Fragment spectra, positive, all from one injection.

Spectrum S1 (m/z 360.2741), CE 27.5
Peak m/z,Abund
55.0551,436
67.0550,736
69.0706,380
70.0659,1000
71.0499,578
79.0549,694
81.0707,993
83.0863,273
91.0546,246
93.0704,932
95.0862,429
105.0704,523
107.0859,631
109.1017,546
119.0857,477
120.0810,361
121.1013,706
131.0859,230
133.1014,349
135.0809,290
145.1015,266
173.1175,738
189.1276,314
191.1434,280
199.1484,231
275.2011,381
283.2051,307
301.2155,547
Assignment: Tentative composition C19H38NO5+. (p = 0.83).
Peak assignments: 275.2011 C18H27O2+ (loss of CH11NO3); 191.1434 C13H19O+ (loss of C6H19NO4); 189.1276 C13H17O+ (loss of C6H21NO4); 173.1175 C9H17O3+ (loss of C10H21NO2); 145.1015 C11H13+; 135.0809 C9H11O+; 133.1014 C10H13+; 131.0859 C10H11+; 121.1013 C9H13+; 120.0810 C8H10N+; 119.0857 C9H11+; 109.1017 C8H13+; 107.0859 C8H11+; 105.0704 C8H9+; 95.0862 C7H11+; 93.0704 C7H9+; 91.0546 C7H7+; 83.0863 C6H11+; 81.0707 C6H9+; 79.0549 C6H7+; 71.0499 C4H7O+; 70.0659 C4H8N+; 69.0706 C5H9+; 67.0550 C5H7+; 55.0551 C4H7+

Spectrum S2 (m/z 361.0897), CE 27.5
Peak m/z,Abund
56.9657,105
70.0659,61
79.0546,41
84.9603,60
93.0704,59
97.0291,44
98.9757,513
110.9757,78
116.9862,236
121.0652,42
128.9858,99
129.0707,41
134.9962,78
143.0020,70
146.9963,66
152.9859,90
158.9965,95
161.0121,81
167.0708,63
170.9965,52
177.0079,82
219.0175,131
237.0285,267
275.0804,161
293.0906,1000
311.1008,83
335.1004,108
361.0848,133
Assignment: Likely calcium adduct ion: CaC10H22N2O8Na+. (p = 0.51).

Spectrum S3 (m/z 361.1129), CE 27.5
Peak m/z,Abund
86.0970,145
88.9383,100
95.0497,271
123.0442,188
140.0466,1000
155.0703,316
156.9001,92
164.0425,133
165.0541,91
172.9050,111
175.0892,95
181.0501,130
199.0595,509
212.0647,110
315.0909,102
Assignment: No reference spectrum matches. No formula scored well. Mass differences fit C6H10O5 to 199.0595, C6H12O6 to 181.0501. Fragments with one fitting formula: 155.0703 C8H11O3+, 123.0442 C7H7O2+, 95.0497 C6H7O+, 86.0970 C5H12N+.

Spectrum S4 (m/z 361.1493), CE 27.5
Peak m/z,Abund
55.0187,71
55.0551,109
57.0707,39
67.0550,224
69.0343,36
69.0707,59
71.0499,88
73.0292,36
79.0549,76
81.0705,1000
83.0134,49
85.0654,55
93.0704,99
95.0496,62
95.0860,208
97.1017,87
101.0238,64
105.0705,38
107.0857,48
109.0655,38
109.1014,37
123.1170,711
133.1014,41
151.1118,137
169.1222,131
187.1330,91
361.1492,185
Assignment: Tentative composition C16H25O9+. (p = 0.87).
Peak assignments: 361.1492 C16H25O9+ (precursor); 187.1330 C10H19O3+ (loss of C6H6O6); 169.1222 C10H17O2+ (loss of C6H8O7); 151.1118 C10H15O+; 133.1014 C10H13+; 123.1170 C9H15+; 107.0857 C8H11+; 101.0238 C4H5O3+; 97.1017 C7H13+; 95.0860 C7H11+; 95.0496 C6H7O+; 93.0704 C7H9+; 85.0654 C5H9O+; 83.0134 C4H3O2+; 81.0705 C6H9+; 79.0549 C6H7+; 71.0499 C4H7O+; 69.0707 C5H9+; 67.0550 C5H7+; 55.0551 C4H7+; 55.0187 C3H3O+

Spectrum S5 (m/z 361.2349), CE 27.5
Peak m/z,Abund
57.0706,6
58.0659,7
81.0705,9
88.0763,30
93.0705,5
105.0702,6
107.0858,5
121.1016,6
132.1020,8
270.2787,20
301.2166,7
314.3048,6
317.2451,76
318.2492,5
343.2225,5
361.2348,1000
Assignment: Tentative composition C20H34NaO4+. (p = 0.63).
Peak assignments: 361.2348 C20H34NaO4+ (precursor); 317.2451 C19H34NaO2+ (loss of CO2); 301.2166 C20H29O2+ (loss of H5NaO2); 121.1016 C9H13+; 107.0858 C8H11+; 105.0702 C8H9+; 93.0705 C7H9+; 81.0705 C6H9+; 57.0706 C4H9+

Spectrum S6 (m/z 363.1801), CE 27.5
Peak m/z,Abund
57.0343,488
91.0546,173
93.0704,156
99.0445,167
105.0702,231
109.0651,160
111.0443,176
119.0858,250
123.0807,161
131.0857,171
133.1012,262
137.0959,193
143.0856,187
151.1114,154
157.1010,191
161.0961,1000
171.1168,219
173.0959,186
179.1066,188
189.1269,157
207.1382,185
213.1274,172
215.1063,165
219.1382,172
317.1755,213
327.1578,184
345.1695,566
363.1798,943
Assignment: C20H27O6+; most likely C20H26O6 as [M+H]+. No structure assigned. (p = 0.84).
Peak assignments: 363.1798 C20H27O6+ (precursor); 345.1695 C20H25O5+ (loss of H2O); 317.1755 C19H25O4+ (loss of CH2O2); 219.1382 C14H19O2+ (loss of C6H8O4); 215.1063 C14H15O2+ (loss of C6H12O4); 213.1274 C15H17O+ (loss of C5H10O5); 207.1382 C13H19O2+ (loss of C7H8O4); 189.1269 C13H17O+ (loss of C7H10O5); 179.1066 C11H15O2+ (loss of C9H12O4); 173.0959 C12H13O+ (loss of C8H14O5); 171.1168 C13H15+ (loss of C7H12O6); 161.0961 C11H13O+; 157.1010 C12H13+; 151.1114 C10H15O+; 143.0856 C11H11+; 137.0959 C9H13O+; 133.1012 C10H13+; 131.0857 C10H11+; 123.0807 C8H11O+; 119.0858 C9H11+; 111.0443 C6H7O2+; 109.0651 C7H9O+; 105.0702 C8H9+; 99.0445 C5H7O2+; 93.0704 C7H9+; 91.0546 C7H7+; 57.0343 C3H5O+

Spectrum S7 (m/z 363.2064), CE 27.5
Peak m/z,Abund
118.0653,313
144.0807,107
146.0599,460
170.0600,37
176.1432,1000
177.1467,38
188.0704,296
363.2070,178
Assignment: Tentative composition C23H27N2O2+. (p = 0.83).
Peak assignments: 363.2070 C23H27N2O2+ (precursor); 188.0704 C11H10NO2+ (loss of C12H17N); 176.1432 C12H18N+ (loss of C11H9NO2); 146.0599 C9H8NO+; 144.0807 C10H10N+; 118.0653 C8H8N+

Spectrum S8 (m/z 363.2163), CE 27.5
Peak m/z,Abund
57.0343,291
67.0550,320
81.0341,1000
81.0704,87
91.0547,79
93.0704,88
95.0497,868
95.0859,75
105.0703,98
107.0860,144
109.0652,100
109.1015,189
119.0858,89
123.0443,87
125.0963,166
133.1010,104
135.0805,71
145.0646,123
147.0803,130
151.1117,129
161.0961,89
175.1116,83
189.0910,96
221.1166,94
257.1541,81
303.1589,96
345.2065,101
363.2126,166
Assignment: C21H31O5+; most likely C21H30O5 as [M+H]+. No structure assigned. (p = 0.84).
Peak assignments: 345.2065 C21H29O4+ (loss of H2O); 303.1589 C18H23O4+ (loss of C3H8O); 257.1541 C17H21O2+ (loss of C4H10O3); 221.1166 C13H17O3+ (loss of C8H14O2); 189.0910 C12H13O2+ (loss of C9H18O3); 175.1116 C12H15O+ (loss of C9H16O4); 161.0961 C11H13O+; 151.1117 C10H15O+; 147.0803 C10H11O+; 145.0646 C10H9O+; 135.0805 C9H11O+; 133.1010 C10H13+; 125.0963 C8H13O+; 123.0443 C7H7O2+; 119.0858 C9H11+; 109.1015 C8H13+; 109.0652 C7H9O+; 107.0860 C8H11+; 105.0703 C8H9+; 95.0859 C7H11+; 95.0497 C6H7O+; 93.0704 C7H9+; 91.0547 C7H7+; 81.0704 C6H9+; 81.0341 C5H5O+; 67.0550 C5H7+; 57.0343 C3H5O+

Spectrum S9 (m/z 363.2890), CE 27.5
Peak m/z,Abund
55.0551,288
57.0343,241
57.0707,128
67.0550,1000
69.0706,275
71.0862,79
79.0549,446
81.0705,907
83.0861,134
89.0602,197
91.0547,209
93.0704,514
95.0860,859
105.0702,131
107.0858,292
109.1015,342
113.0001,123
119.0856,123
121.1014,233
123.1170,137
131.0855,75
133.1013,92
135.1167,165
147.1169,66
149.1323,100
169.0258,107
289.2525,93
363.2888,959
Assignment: C23H39O3+; most likely C23H40O4 as [M+H-H2O]+. No structure assigned. (p = 0.75).
Peak assignments: 363.2888 C23H39O3+ (precursor); 289.2525 C20H33O+ (loss of C3H6O2); 149.1323 C11H17+; 147.1169 C11H15+; 135.1167 C10H15+; 133.1013 C10H13+; 131.0855 C10H11+; 123.1170 C9H15+; 121.1014 C9H13+; 119.0856 C9H11+; 109.1015 C8H13+; 107.0858 C8H11+; 105.0702 C8H9+; 95.0860 C7H11+; 93.0704 C7H9+; 91.0547 C7H7+; 83.0861 C6H11+; 81.0705 C6H9+; 79.0549 C6H7+; 71.0862 C5H11+; 69.0706 C5H9+; 67.0550 C5H7+; 57.0707 C4H9+; 57.0343 C3H5O+; 55.0551 C4H7+

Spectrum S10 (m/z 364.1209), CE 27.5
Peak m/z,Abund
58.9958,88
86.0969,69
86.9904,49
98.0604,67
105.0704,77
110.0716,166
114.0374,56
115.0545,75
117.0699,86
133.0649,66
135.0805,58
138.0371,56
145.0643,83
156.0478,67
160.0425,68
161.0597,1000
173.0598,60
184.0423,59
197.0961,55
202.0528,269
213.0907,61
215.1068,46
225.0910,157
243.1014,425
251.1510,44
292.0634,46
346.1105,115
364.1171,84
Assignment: C18H22NO5S+; most likely C18H21NO5S as [M+H]+. No structure assigned. (p = 0.78).
Peak assignments: 346.1105 C18H20NO4S+ (loss of H2O); 292.0634 C14H14NO4S+ (loss of C4H8O); 243.1014 C15H15O3+ (loss of C3H7NO2S); 225.0910 C15H13O2+ (loss of C3H9NO3S); 215.1068 C14H15O2+ (loss of C4H7NO3S); 213.0907 C14H13O2+ (loss of C4H9NO3S); 202.0528 C8H12NO3S+ (loss of C10H10O2); 197.0961 C14H13O+ (loss of C4H9NO4S); 184.0423 C8H10NO2S+ (loss of C10H12O3); 173.0598 C11H9O2+ (loss of C7H13NO3S); 161.0597 C10H9O2+; 160.0425 C6H10NO2S+; 156.0478 C7H10NOS+; 145.0643 C10H9O+; 138.0371 C7H8NS+; 135.0805 C9H11O+; 133.0649 C9H9O+; 117.0699 C9H9+; 115.0545 C9H7+; 114.0374 C5H8NS+; 105.0704 C8H9+; 98.0604 C5H8NO+; 86.9904 C3H3OS+; 86.0969 C5H12N+; 58.9958 C2H3S+

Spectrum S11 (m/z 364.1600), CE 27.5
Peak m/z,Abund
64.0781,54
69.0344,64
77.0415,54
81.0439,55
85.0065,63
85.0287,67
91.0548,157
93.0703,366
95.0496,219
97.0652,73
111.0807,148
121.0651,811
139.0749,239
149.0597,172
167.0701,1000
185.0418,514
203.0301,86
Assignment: [M+NH4]+ of C15H22O9; a weak lead is aucubin, OCC1=CC(O)C2C=COC(OC3OC(CO)C(O)C(O)C3O)C12 or something close to it. Likely class: Prenol lipids. (p = 0.68).
Chance of each structure for C15H22O9 [M+NH4]+: aucubin, OCC1=CC(O)C2C=COC(OC3OC(CO)C(O)C(O)C3O)C12: 68%; CC12OC1CC1(O)C=COC(OC3OC(CO)C(O)C(O)C3O)C12: 4%; OCC1=CC(O)C2C=COC(OC3C(O)OC(CO)C(O)C3O)C12: 3%; none of these: 25%
Peak assignments: 167.0701 C9H11O3+ (loss of C6H15NO6); 149.0597 C9H9O2+; 139.0749 C8H11O2+; 121.0651 C8H9O+; 111.0807 C7H11O+; 97.0652 C6H9O+; 95.0496 C6H7O+; 93.0703 C7H9+; 91.0548 C7H7+; 85.0287 C4H5O2+; 69.0344 C4H5O+

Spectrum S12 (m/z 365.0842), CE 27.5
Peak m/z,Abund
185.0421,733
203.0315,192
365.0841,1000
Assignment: C15H18NaO9+; most likely C15H18O9 as [M+Na]+. No structure assigned. (p = 0.83).
Chance of each structure for C15H18O9 [M+Na]+: Caffeic acid 3-glucoside, O=C(O)C=Cc1ccc(O)c(OC2OC(CO)C(O)C(O)C2O)c1: 7%; Glucocaffeic acid, O=C(O)C=Cc1ccc(OC2OC(CO)C(O)C(O)C2O)c(O)c1: 4%; none of these: 89%
Peak assignments: 365.0841 C15H18NaO9+ (precursor); 203.0315 C9H8NaO4+ (loss of C6H10O5); 185.0421 C6H10NaO5+ (loss of C9H8O4)

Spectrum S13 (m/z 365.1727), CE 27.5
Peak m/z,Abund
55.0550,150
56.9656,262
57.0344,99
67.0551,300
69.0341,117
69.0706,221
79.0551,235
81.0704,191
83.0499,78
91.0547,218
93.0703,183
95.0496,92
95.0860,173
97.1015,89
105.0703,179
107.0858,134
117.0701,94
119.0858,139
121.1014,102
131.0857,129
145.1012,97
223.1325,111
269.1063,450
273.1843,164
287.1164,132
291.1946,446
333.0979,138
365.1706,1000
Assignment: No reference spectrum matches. No formula scored well. Fragments with one fitting formula: 145.1012 C11H13+, 131.0857 C10H11+, 121.1014 C9H13+, 119.0858 C9H11+, 117.0701 C9H9+, 107.0858 C8H11+, 105.0703 C8H9+, 97.1015 C7H13+, 95.0860 C7H11+, 95.0496 C6H7O+, 93.0703 C7H9+, 91.0547 C7H7+, 81.0704 C6H9+, 69.0341 C4H5O+. Often a marker: 91.0547 (benzyl or tropylium); isomers are possible.

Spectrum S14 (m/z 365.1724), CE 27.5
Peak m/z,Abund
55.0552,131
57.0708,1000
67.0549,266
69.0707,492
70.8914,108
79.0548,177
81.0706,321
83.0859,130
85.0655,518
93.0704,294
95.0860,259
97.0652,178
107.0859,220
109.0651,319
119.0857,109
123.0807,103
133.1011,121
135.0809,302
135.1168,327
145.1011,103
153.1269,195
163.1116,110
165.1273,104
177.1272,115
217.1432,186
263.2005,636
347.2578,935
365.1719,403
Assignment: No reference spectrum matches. No formula scored well. Fragments with one fitting formula: 165.1273 C11H17O+, 163.1116 C11H15O+, 145.1011 C11H13+, 135.1168 C10H15+, 135.0809 C9H11O+, 133.1011 C10H13+, 123.0807 C8H11O+, 119.0857 C9H11+, 109.0651 C7H9O+, 107.0859 C8H11+, 97.0652 C6H9O+, 95.0860 C7H11+, 93.0704 C7H9+, 85.0655 C5H9O+, 83.0859 C6H11+, 79.0548 C6H7+.

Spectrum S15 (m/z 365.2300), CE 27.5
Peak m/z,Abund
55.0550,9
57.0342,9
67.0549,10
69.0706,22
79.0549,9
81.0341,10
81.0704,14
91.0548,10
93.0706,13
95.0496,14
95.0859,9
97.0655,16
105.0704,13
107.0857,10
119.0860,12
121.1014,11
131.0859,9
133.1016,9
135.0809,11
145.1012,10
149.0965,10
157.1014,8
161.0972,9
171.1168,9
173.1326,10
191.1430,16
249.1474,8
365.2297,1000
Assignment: Tentative composition C19H34NaO5+. (p = 0.63).
Peak assignments: 365.2297 C19H34NaO5+ (precursor); 249.1474 C13H22NaO3+ (loss of C6H12O2); 191.1430 C13H19O+ (loss of C6H15NaO4); 173.1326 C13H17+ (loss of C6H17NaO5); 171.1168 C13H15+ (loss of C6H19NaO5); 161.0972 C11H13O+; 157.1014 C12H13+; 149.0965 C10H13O+; 145.1012 C11H13+; 135.0809 C9H11O+; 133.1016 C10H13+; 131.0859 C10H11+; 121.1014 C9H13+; 119.0860 C9H11+; 107.0857 C8H11+; 105.0704 C8H9+; 97.0655 C6H9O+; 95.0859 C7H11+; 95.0496 C6H7O+; 93.0706 C7H9+; 91.0548 C7H7+; 81.0704 C6H9+; 81.0341 C5H5O+; 79.0549 C6H7+; 69.0706 C5H9+; 67.0549 C5H7+; 57.0342 C3H5O+; 55.0550 C4H7+

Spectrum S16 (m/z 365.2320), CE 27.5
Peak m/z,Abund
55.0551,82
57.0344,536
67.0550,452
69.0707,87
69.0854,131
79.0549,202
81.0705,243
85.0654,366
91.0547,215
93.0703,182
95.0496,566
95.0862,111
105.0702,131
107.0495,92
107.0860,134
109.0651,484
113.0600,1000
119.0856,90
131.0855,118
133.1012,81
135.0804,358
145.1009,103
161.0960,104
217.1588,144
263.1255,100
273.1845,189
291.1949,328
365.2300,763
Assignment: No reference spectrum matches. No formula scored well. Fragments with one fitting formula: 145.1009 C11H13+, 135.0804 C9H11O+, 133.1012 C10H13+, 131.0855 C10H11+, 119.0856 C9H11+, 113.0600 C6H9O2+, 109.0651 C7H9O+, 107.0860 C8H11+, 107.0495 C7H7O+, 105.0702 C8H9+, 95.0862 C7H11+, 95.0496 C6H7O+, 93.0703 C7H9+, 91.0547 C7H7+, 85.0654 C5H9O+, 81.0705 C6H9+. Often a marker: 91.0547 (benzyl or tropylium); isomers are possible.

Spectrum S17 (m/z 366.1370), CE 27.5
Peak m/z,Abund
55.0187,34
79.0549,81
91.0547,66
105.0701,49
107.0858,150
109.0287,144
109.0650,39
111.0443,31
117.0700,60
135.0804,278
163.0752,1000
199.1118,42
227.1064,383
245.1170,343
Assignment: Tentative composition C18H24NO5S+. (p = 0.84).
Peak assignments: 245.1170 C15H17O3+ (loss of C3H7NO2S); 227.1064 C15H15O2+ (loss of C3H9NO3S); 199.1118 C14H15O+ (loss of C4H9NO4S); 163.0752 C10H11O2+; 135.0804 C9H11O+; 117.0700 C9H9+; 109.0287 C6H5O2+; 107.0858 C8H11+; 105.0701 C8H9+; 91.0547 C7H7+; 79.0549 C6H7+

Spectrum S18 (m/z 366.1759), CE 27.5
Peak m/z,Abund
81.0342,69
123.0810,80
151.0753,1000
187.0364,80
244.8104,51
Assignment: [M+NH4]+ of C15H24O9; a weak lead is Ajugol, CC1(O)CC(O)C2C=COC(OC3OC(CO)C(O)C(O)C3O)C21 or something close to it. (p = 0.53).
Chance of each structure for C15H24O9 [M+NH4]+: Ajugol, CC1(O)CC(O)C2C=COC(OC3OC(CO)C(O)C(O)C3O)C21: 48%; CC1(O)CC(O)C2C=COC(OC3C(O)OC(CO)C(O)C3O)C21: 8%; OCC1CC(O)C2C=COC(OC3OC(CO)C(O)C(O)C3O)C12: 6%; OCC1OC(OC2OC=CC3CC(O)C(CO)C32)C(O)C(O)C1O: 6%; CC1CC(O)C2(O)C=COC(OC3OC(CO)C(O)C(O)C3O)C12: 4%; none of these: 28%
Peak assignments: 151.0753 C9H11O2+; 123.0810 C8H11O+; 81.0342 C5H5O+

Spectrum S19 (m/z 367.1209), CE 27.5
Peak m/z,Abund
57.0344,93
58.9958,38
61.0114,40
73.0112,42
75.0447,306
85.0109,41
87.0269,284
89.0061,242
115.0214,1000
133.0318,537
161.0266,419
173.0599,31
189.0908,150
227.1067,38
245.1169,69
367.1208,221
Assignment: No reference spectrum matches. Formula candidates: C18H23O6S+ (77% of fragment height). Top candidate: [M+H]+ of C18H22O6S. If C18H23O6S+: assigned ions: 245.1169 C15H17O3+, 189.0908 C12H13O2+, 161.0266 C6H9O3S+, 133.0318 C5H9O2S+, 115.0214 C5H7OS+, 89.0061 C3H5OS+, 87.0269 C4H7S+, 85.0109 C4H5S+, 75.0447 C3H7O2+, 73.0112 C3H5S+, 61.0114 C2H5S+, 57.0344 C3H5O+.

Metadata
Source given for the study: Leonurus japonicus
Mass spectrometer: Q Exactive
Title: Reference metabolome of Leonurus japonicus, several tissues, redundant spectra removed
